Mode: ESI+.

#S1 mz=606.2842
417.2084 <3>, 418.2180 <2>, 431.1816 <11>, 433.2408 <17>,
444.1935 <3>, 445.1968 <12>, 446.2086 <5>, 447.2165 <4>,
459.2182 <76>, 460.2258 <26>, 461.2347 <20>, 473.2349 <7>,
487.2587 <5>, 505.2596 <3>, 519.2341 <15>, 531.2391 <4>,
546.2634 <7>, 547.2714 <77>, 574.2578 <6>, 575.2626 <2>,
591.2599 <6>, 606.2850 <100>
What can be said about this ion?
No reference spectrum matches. Ranked ion formulas (unconfirmed): C30H44N3O8S+ (98% of fragment height). Losses from the precursor: C6H10O4 to 460.2258. Retention time: 15.0 min.

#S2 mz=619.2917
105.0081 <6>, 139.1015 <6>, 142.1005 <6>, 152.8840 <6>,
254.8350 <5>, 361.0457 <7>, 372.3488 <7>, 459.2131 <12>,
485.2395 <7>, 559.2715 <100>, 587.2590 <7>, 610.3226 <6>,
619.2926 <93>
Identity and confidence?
Tentative composition C37H39N4O5+. This ion alone may not settle the call. Retention time: 15.2 min.
Peak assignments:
559.2715 = C35H35N4O3+ (C2H4O2 lost)
619.2926 = C37H39N4O5+ (precursor)

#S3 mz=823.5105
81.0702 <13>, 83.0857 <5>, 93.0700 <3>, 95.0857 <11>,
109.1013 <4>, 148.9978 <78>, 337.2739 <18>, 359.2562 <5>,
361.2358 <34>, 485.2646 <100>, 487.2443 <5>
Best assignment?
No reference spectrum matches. Formula: undetermined. By mass alone: 95.0857 C7H11+, 81.0702 C6H9+. Retention time: 14.8 min.

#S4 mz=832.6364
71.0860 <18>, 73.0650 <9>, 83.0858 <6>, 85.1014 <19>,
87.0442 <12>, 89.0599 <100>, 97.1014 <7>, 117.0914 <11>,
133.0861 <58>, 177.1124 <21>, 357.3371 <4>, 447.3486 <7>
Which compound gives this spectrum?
Tentatively CCCCCCCCCCCCCCCCOCCOCCOCCOCCOCCOCCOCCOCCOCCOCCOCCOCCOCCO or a related isomer (C42H86O14, [M+NH4]+). Retention time: 15.0 min.
Peak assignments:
71.0860 = C5H11+
73.0650 = C4H9O+
83.0858 = C6H11+
85.1014 = C6H13+
87.0442 = C4H7O2+
89.0599 = C4H9O2+
97.1014 = C7H13+
117.0914 = C6H13O2+
133.0861 = C6H13O3+
177.1124 = C8H17O4+
357.3371 = C22H45O3+
447.3486 = C28H47O4+
Ranked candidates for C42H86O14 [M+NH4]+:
0.56 CCCCCCCCCCCCCCCCOCCOCCOCCOCCOCCOCCOCCOCCOCCOCCOCCOCCOCCO
0.44 something else

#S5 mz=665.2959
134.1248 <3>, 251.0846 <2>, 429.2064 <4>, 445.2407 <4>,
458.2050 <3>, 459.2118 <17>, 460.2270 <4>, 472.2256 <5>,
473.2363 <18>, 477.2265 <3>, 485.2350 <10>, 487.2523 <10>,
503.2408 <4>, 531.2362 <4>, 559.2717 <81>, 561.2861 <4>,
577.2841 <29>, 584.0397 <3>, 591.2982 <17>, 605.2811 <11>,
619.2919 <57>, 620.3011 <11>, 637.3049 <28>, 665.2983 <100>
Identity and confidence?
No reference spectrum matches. Ranked ion formulas (unconfirmed): C32H50NaO11S+ (92% of fragment height). Losses from the precursor: CH2O2 to 619.2919. Retention time: 15.2 min.

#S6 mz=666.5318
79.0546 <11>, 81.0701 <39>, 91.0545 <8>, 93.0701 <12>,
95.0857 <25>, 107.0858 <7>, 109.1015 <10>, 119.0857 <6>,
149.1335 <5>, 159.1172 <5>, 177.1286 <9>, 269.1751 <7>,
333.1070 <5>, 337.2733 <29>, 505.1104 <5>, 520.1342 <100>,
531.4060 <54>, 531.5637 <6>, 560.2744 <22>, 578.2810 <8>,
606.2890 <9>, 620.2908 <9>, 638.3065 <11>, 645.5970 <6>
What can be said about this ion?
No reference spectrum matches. Formula: undetermined. By mass alone: 159.1172 C12H15+, 119.0857 C9H11+, 109.1015 C8H13+, 107.0858 C8H11+, 95.0857 C7H11+, 93.0701 C7H9+, 91.0545 C7H7+, 81.0701 C6H9+, 79.0546 C6H7+. Retention time: 15.3 min.

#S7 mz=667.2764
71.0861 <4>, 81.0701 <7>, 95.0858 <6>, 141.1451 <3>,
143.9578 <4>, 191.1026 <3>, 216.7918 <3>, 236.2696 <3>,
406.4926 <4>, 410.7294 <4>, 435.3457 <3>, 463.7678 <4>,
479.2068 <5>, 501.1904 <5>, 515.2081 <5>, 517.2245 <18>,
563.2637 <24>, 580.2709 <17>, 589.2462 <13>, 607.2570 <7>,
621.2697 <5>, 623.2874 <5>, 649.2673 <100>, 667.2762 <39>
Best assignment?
C37H39N4O8+; most likely C37H38N4O8 as [M+H]+. No structure assigned. Retention time: 14.9 min.
Peak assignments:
71.0861 = C5H11+
81.0701 = C6H9+
95.0858 = C7H11+
501.1904 = C30H29O7+
580.2709 = C36H38NO6+ (CHN3O2 lost)
589.2462 = C35H33N4O5+ (C2H6O3 lost)
607.2570 = C35H35N4O6+ (C2H4O2 lost)
621.2697 = C36H37N4O6+ (CH2O2 lost)
623.2874 = C36H39N4O6+ (CO2 lost)
649.2673 = C37H37N4O7+ (H2O lost)
667.2762 = C37H39N4O8+ (precursor)
Ranked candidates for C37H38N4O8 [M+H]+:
0.21 C=CC1=C(C)C2=NC1=CC1=NC(=C(CC)C1=CO)C=C1N=C3C(=C1C)C(=O)OC(O)(C(=O)OC)C3=C1NC(=C2)C(C)C1CCC(=O)OCC
0.03 C=CC1=C(C)C2=NC1=CC1=NC(=CC3=NC4=C(C5=NC(=C2)C(C)C5CCC(=O)OCCO)C(O)(C(=O)OC)OC(=O)C4=C3C)C(CC)=C1C (in silico)
0.76 something else

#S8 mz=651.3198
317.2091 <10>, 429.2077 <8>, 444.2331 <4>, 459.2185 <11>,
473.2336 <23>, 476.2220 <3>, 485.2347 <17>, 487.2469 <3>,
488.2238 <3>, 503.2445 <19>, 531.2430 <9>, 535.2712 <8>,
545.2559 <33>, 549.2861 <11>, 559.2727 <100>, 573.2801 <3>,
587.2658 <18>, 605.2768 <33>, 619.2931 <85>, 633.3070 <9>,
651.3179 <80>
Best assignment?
C38H43N4O6+; most likely C38H42N4O6 as [M+H]+. No structure assigned. Class: Tetrapyrroles and derivatives. Retention time: 15.3 min.
Peak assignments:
535.2712 = C33H35N4O3+
545.2559 = C34H33N4O3+
549.2861 = C34H37N4O3+
587.2658 = C36H35N4O4+ (C2H8O2 lost)
605.2768 = C36H37N4O5+ (C2H6O lost)
619.2931 = C37H39N4O5+ (CH4O lost)
633.3070 = C38H41N4O5+ (H2O lost)
651.3179 = C38H43N4O6+ (precursor)

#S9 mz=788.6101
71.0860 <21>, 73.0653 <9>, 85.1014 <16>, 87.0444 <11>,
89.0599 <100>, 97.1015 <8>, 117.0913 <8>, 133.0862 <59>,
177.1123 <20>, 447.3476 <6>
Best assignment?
Tentatively CCCCCCCCCCCCCCCCOCCOCCOCCOCCOCCOCCOCCOCCOCCOCCOCCOCCO or a related isomer (C40H82O13, [M+NH4]+). Class: Organooxygen compounds. Retention time: 15.0 min.
Peak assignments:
71.0860 = C5H11+
73.0653 = C4H9O+
85.1014 = C6H13+
87.0444 = C4H7O2+
89.0599 = C4H9O2+
97.1015 = C7H13+
117.0913 = C6H13O2+
133.0862 = C6H13O3+
177.1123 = C8H17O4+
Ranked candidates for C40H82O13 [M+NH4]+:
0.38 CCCCCCCCCCCCCCCCOCCOCCOCCOCCOCCOCCOCCOCCOCCOCCOCCOCCO
0.05 CCCCCCCCC(CCCCCC)COCCOCCOCCOCCOCCOCCOCCOCCOCCOCCOCCOCCO
0.04 CCCCCCCCCCCCC(CC)COCCOCCOCCOCCOCCOCCOCCOCCOCCOCCOCCOCCO
0.53 something else

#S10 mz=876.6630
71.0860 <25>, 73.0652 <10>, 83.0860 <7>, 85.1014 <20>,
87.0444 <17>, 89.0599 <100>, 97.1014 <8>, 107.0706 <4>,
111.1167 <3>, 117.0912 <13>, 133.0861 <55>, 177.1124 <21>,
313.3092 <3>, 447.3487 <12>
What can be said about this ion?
Tentatively CCCCCCCCCCCCCCCCOCCOCCOCCOCCOCCOCCOCCOCCOCCOCCOCCOCCOCCOCCO or a related isomer (C44H90O15, [M+NH4]+). Class: Organooxygen compounds. Retention time: 15.1 min.
Peak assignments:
71.0860 = C5H11+
73.0652 = C4H9O+
83.0860 = C6H11+
85.1014 = C6H13+
87.0444 = C4H7O2+
89.0599 = C4H9O2+
97.1014 = C7H13+
107.0706 = C4H11O3+
117.0912 = C6H13O2+
133.0861 = C6H13O3+
177.1124 = C8H17O4+
447.3487 = C28H47O4+
Ranked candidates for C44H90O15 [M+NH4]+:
0.43 CCCCCCCCCCCCCCCCOCCOCCOCCOCCOCCOCCOCCOCCOCCOCCOCCOCCOCCOCCO
0.57 something else

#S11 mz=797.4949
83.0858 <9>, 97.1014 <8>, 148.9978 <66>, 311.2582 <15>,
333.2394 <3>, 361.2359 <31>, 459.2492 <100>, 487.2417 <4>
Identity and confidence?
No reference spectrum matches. Formula: undetermined. By mass alone: 97.1014 C7H13+, 83.0858 C6H11+. Retention time: 15.0 min.

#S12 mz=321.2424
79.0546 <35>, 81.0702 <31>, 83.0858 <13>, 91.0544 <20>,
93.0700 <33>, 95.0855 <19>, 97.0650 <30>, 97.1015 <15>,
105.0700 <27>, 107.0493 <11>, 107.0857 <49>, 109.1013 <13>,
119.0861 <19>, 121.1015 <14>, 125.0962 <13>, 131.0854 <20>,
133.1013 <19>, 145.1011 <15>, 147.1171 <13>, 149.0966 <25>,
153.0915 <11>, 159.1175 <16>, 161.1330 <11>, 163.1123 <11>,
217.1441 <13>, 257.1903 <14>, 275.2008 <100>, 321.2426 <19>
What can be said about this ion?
Tentatively the lipid FA 18:4;O ethyl ester (C20H32O3, [M+H]+). Retention time: 14.8 min.
Peak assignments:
79.0546 = C6H7+
81.0702 = C6H9+
83.0858 = C6H11+
91.0544 = C7H7+
93.0700 = C7H9+
95.0855 = C7H11+
97.0650 = C6H9O+
97.1015 = C7H13+
105.0700 = C8H9+
107.0493 = C7H7O+
107.0857 = C8H11+
109.1013 = C8H13+
119.0861 = C9H11+
121.1015 = C9H13+
125.0962 = C8H13O+
131.0854 = C10H11+
133.1013 = C10H13+
145.1011 = C11H13+
147.1171 = C11H15+
149.0966 = C10H13O+
153.0915 = C9H13O2+
159.1175 = C12H15+
161.1330 = C12H17+
163.1123 = C11H15O+
257.1903 = C18H25O+ (C2H8O2 lost)
275.2008 = C18H27O2+ (C2H6O lost)
321.2426 = C20H33O3+ (precursor)

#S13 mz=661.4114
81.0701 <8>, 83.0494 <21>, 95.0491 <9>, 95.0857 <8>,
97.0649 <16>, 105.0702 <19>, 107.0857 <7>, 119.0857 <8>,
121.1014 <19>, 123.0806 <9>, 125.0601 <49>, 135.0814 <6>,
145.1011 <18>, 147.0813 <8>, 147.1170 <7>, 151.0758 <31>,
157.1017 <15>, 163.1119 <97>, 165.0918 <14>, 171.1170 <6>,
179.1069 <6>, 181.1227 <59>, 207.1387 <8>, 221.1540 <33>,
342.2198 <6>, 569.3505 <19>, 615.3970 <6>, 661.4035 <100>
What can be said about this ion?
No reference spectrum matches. Ranked ion formulas (unconfirmed): C41H57O7+ (100% of fragment height). The first would be C41H56O7 as [M+H]+. Under C41H57O7+: main product ions: 569.3505 C34H49O7+, 221.1540 C14H21O2+, 207.1387 C13H19O2+, 181.1227 C11H17O2+, 179.1069 C11H15O2+, 171.1170 C13H15+, 165.0918 C10H13O2+, 163.1119 C11H15O+, 157.1017 C12H13+, 151.0758 C9H11O2+, 147.1170 C11H15+, 147.0813 C10H11O+, 145.1011 C11H13+, 135.0814 C9H11O+, 125.0601 C7H9O2+, 123.0806 C8H11O+, 121.1014 C9H13+, 119.0857 C9H11+, 107.0857 C8H11+, 105.0702 C8H9+, 97.0649 C6H9O+, 95.0857 C7H11+, 95.0491 C6H7O+, 83.0494 C5H7O+, 81.0701 C6H9+. Retention time: 14.8 min.

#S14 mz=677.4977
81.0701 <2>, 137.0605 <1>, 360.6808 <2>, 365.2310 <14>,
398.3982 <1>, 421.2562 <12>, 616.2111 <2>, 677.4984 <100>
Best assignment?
Tentative composition C38H70NaO8+. Retention time: 15.3 min.
Peak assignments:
81.0701 = C6H9+
137.0605 = C8H9O2+
365.2310 = C19H34NaO5+
421.2562 = C22H38NaO6+
677.4984 = C38H70NaO8+ (precursor)

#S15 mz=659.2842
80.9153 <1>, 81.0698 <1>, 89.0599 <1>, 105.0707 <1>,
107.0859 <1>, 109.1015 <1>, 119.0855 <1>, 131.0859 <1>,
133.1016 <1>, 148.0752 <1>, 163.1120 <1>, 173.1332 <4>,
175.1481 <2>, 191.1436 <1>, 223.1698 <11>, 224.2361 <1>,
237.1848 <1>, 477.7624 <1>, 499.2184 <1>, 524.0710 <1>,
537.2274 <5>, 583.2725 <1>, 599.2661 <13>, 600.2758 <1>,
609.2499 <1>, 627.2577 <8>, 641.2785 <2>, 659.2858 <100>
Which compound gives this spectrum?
Tentative composition C37H40N4NaO6+. This ion alone may not settle the call. Retention time: 15.0 min.
Peak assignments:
81.0698 = C6H9+
105.0707 = C8H9+
107.0859 = C8H11+
109.1015 = C8H13+
119.0855 = C9H11+
131.0859 = C10H11+
133.1016 = C10H13+
148.0752 = C9H10NO+
163.1120 = C11H15O+
173.1332 = C13H17+
175.1481 = C13H19+
191.1436 = C13H19O+
223.1698 = C14H23O2+
237.1848 = C15H25O2+
583.2725 = C37H35N4O3+ (H5NaO3 lost)
627.2577 = C36H36N4NaO5+ (CH4O lost)
659.2858 = C37H40N4NaO6+ (precursor)

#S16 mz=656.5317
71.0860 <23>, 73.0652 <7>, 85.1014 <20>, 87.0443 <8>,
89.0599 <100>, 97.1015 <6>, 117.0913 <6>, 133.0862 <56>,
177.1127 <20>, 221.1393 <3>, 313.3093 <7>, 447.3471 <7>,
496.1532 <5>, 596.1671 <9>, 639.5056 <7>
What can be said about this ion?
Tentatively CCCCCCCCCCCCCCCCOCCOCCOCCOCCOCCOCCOCCOCCOCCO or a related isomer (C34H70O10, [M+NH4]+). Class: Organooxygen compounds. Retention time: 15.1 min.
Peak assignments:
71.0860 = C5H11+
73.0652 = C4H9O+
85.1014 = C6H13+
87.0443 = C4H7O2+
97.1015 = C7H13+
117.0913 = C6H13O2+
313.3093 = C20H41O2+
639.5056 = C34H71O10+ (NH3 lost)
Ranked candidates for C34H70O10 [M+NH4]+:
0.65 CCCCCCCCCCCCCCCCOCCOCCOCCOCCOCCOCCOCCOCCOCCO
0.35 something else

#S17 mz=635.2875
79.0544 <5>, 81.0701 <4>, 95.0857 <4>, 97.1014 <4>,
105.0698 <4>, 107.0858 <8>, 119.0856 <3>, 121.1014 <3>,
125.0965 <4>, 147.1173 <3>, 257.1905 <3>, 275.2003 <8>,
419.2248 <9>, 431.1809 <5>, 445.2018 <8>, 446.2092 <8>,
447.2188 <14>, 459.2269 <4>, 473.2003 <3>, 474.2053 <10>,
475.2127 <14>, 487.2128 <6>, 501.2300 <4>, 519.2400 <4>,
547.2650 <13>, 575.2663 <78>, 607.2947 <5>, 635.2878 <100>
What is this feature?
Tentative composition C37H39N4O6+. A better scan would help confirm this. Retention time: 14.8 min.
Peak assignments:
79.0544 = C6H7+
81.0701 = C6H9+
95.0857 = C7H11+
97.1014 = C7H13+
105.0698 = C8H9+
107.0858 = C8H11+
125.0965 = C8H13O+
275.2003 = C18H27O2+
431.1809 = C34H23+
446.2092 = C26H28N3O4+
459.2269 = C28H31N2O4+
473.2003 = C35H25N2+
519.2400 = C32H31N4O3+
575.2663 = C35H35N4O4+ (C2H4O2 lost)
607.2947 = C36H39N4O5+ (CO lost)
635.2878 = C37H39N4O6+ (precursor)
Ranked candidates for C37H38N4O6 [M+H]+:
0.26 C=Cc1c(C)c2cc3[nH]c(cc4nc(c(CC(=O)OC)c5nc(cc1[nH]2)C(C)=C5C(=O)OC)C(CCC(=O)OC)=C4C)c(C)c3C=C
0.74 something else

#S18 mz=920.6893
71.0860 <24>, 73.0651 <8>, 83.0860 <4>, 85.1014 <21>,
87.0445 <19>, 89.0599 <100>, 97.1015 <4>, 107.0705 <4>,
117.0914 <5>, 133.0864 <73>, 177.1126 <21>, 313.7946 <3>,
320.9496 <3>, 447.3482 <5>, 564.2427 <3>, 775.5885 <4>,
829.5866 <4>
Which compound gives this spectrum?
Tentatively CCCCCCCCCCCCCCCCOCCOCCOCCOCCOCCOCCOCCOCCOCCOCCOCCOCCOCCOCCOCCO or a related isomer (C46H94O16, [M+NH4]+). Class: Organooxygen compounds. Retention time: 15.1 min.
Peak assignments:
71.0860 = C5H11+
73.0651 = C4H9O+
85.1014 = C6H13+
87.0445 = C4H7O2+
89.0599 = C4H9O2+
107.0705 = C4H11O3+
117.0914 = C6H13O2+
133.0864 = C6H13O3+
177.1126 = C8H17O4+
447.3482 = C28H47O4+
Ranked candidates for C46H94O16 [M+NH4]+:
0.37 CCCCCCCCCCCCCCCCOCCOCCOCCOCCOCCOCCOCCOCCOCCOCCOCCOCCOCCOCCOCCO
0.63 something else

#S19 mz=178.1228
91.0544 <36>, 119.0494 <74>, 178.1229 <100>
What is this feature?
Composition C11H16NO+; not identified further. Retention time: 15.3 min.
Peak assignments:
91.0544 = C7H7+ (C4H9NO lost)
119.0494 = C8H7O+ (C3H9N lost)
178.1229 = C11H16NO+ (precursor)
Ranked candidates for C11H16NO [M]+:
0.28 trimethyl(phenacyl)azanium, C[N+](C)(C)CC(=O)c1ccccc1
0.18 (2-formylphenyl)methyl-trimethylazanium, C[N+](C)(C)Cc1ccccc1C=O
0.13 [(E)-2-(4-hydroxyphenyl)ethenyl]-trimethylazanium, C[N+](C)(C)C=Cc1ccc(O)cc1
0.05 trimethyl-(4-methylbenzoyl)azanium, Cc1ccc(C(=O)[N+](C)(C)C)cc1
0.36 something else

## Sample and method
Study organism: Solanum lycopersicum
MS platform: Q Exactive
Sample metadata: material: soil; method: Scherzo column, positive ESI, Q Exactive; extract: methanol-water (1:1)
Study: Tomato Endophyte Positive Mode
